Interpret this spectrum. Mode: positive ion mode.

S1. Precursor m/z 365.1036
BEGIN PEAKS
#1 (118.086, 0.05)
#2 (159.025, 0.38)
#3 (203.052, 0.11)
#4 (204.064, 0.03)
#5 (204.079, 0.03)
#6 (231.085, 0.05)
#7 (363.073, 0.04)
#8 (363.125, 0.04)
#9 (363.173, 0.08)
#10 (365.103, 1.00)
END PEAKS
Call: Ion formula probably C12H22NaO11+. A better scan would help confirm this. (p = 0.85). Observed at 0.3 min.
Annotated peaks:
m/z 159.025 C4H8NaO5+
m/z 203.052 C6H12NaO6+
m/z 231.085 C10H15O6+
m/z 365.103 precursor

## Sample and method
Source: Mus musculus
Mass spectrometer: maXis
Preparation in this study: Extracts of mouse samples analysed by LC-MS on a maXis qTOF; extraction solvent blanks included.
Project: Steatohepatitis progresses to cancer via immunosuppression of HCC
